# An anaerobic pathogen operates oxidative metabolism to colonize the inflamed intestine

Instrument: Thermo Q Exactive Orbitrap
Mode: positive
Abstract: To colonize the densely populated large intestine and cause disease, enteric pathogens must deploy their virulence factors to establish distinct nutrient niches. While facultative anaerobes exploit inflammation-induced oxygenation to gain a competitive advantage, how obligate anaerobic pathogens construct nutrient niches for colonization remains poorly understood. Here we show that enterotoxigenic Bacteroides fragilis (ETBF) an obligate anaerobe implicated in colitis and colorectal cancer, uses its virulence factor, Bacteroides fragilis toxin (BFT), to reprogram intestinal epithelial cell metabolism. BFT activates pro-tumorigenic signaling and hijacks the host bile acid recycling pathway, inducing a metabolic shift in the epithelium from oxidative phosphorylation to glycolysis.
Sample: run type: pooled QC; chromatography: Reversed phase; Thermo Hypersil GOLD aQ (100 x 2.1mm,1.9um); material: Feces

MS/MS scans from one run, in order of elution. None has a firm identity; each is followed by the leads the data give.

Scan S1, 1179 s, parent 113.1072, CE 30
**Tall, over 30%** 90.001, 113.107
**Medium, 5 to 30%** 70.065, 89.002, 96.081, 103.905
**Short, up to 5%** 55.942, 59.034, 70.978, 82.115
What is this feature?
Tentative composition C6H13N2+. This ion alone may not settle the call. The spectrum may be mixed.

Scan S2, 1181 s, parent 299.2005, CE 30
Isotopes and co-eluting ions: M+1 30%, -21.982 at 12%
**Tall, over 30%** 137.060 [C8H9O2+], 257.154 [C17H21O2+ (loss of C3H6)]
**Medium, 5 to 30%** 299.200 [C20H27O2+ precursor]
**Short, up to 5%** 240.079
Identity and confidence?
Tentative composition C20H27O2+.

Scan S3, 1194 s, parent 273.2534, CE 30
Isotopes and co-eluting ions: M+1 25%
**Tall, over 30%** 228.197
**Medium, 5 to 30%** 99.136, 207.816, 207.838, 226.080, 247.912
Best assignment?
Mass differences fit C2H7N to 228.197. Tentative formulas, best first: C15H33N2O2+ 0.13. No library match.

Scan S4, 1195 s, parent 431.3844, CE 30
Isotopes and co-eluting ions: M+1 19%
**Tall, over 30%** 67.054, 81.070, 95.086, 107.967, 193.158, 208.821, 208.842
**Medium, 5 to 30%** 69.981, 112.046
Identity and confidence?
Fragments with one fitting formula: 95.086 C7H11+, 81.070 C6H9+, 67.054 C5H7+. No formula scored well. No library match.

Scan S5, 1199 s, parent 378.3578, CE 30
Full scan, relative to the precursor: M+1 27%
**Tall, over 30%** 89.060, 151.097 [C6H15O4+], 195.123, 196.126
**Medium, 5 to 30%** 97.099, 123.940, 131.993, 133.086
Which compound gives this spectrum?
Tentative composition C21H48NO4+.
Candidates for C21H44O4 [M+NH4]+, with the chance of each: 2-[2-(2-pentadecoxyethoxy)ethoxy]ethanol, CCCCCCCCCCCCCCCOCCOCCOCCO: 47% | something else: 53%

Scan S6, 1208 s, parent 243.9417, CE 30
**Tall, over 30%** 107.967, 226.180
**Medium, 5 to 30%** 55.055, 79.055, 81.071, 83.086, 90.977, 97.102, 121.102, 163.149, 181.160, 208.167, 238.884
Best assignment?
Likely salt cluster ion: C2H2NO7Na4+.

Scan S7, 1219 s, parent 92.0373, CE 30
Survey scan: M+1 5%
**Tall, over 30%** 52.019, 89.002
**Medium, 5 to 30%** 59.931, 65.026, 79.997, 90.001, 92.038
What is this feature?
Mass differences fit HCN to 65.026. Fragments with one fitting formula: 52.019 C3H2N+. No formula scored well. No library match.

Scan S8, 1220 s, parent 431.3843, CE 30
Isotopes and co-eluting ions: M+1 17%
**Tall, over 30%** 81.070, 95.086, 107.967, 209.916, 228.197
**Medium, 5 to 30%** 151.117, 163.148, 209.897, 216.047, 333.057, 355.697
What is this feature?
Fragments with one fitting formula: 163.148 C12H19+, 95.086 C7H11+, 81.070 C6H9+. No formula scored well. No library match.

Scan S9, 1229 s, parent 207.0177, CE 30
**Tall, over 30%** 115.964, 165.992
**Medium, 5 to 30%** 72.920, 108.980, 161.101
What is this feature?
Likely inorganic or metal-containing ion.

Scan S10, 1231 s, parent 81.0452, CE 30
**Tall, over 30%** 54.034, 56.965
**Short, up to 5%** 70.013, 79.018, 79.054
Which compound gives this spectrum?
Mass differences fit HCN to 54.034. Fragments with one fitting formula: 54.034 C3H4N+. No formula scored well. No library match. The spectrum may be mixed.

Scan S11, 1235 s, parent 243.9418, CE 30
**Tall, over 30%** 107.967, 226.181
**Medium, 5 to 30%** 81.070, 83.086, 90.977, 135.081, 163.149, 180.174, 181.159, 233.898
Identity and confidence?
Likely salt cluster ion: C2H2NO7Na4+. The spectrum may be mixed.

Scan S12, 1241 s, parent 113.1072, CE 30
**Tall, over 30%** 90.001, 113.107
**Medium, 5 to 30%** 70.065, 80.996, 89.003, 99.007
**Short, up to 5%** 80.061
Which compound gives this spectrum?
Tentative composition C6H13N2+. This ion alone may not settle the call. The spectrum may be mixed.

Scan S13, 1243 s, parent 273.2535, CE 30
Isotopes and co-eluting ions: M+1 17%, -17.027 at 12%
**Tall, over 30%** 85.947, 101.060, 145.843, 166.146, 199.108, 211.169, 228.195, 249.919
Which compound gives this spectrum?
Tentative composition C15H33N2O2+. A better scan would help confirm this.

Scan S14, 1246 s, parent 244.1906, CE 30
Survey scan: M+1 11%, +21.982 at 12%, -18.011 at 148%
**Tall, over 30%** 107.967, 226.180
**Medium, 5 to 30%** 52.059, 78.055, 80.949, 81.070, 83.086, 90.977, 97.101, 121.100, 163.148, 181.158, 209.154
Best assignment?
Ion C13H26NO3+, likely [M+H]+ of C13H25NO3; structure open. Much of the strong signal is not assigned to this ion.

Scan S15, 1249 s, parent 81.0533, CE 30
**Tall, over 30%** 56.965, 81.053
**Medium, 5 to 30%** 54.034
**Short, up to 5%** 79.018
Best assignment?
No formula scored well. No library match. The spectrum may be mixed.

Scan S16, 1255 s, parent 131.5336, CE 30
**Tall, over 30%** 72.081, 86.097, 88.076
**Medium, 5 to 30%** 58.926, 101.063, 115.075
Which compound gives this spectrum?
No formula scored well. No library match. The spectrum may be mixed.

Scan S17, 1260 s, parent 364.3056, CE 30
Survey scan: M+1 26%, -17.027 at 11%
**Tall, over 30%** 73.029 [C3H5O2+], 89.060, 151.097 [C6H15O4+], 319.285 [C18H39O4+ (loss of CH3NO)]
**Medium, 5 to 30%** 57.070 [C4H9+], 71.086 [C5H11+], 81.998, 85.102 [C6H13+], 107.967, 133.086, 179.092 [C7H15O5+], 293.345, 347.281
Best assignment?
Likely 2-[2-(2-dodecoxyethoxy)ethoxy]ethyl formate, CCCCCCCCCCCCOCCOCCOCCOC=O or a close isomer (C19H38O5, [M+NH4]+).
Candidates for C19H38O5 [M+NH4]+, with the chance of each: 2-[2-(2-dodecoxyethoxy)ethoxy]ethyl formate, CCCCCCCCCCCCOCCOCCOCCOC=O: 71% | something else: 29%

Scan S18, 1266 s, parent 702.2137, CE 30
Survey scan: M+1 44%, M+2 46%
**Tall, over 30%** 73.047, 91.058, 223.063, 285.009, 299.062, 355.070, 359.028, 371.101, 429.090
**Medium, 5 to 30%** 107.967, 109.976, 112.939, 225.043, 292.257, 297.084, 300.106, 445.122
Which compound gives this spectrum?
Likely siloxane background ion.

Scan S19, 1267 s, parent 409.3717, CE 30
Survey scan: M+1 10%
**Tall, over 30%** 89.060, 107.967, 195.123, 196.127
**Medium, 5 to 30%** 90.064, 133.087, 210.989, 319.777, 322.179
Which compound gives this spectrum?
Ion C22H50NO5+, likely [M+NH4]+ of C22H46O5; structure open. What was isolated is the M+1 isotope of that ion.

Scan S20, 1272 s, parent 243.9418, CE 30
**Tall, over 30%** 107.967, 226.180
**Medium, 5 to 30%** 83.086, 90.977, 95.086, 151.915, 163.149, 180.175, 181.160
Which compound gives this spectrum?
Likely salt cluster ion: C2H2NO7Na4+.

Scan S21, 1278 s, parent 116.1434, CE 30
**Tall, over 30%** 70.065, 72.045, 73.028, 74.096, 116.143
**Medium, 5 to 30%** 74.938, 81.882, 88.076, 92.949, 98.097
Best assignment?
Tentative composition C7H18N+. The spectrum may be mixed.

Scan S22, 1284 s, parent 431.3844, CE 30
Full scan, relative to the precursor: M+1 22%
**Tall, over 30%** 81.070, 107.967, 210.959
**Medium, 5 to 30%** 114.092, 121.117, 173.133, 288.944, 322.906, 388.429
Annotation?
Fragments with one fitting formula: 173.133 C13H17+, 114.092 C6H12NO+, 81.070 C6H9+. No formula scored well. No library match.
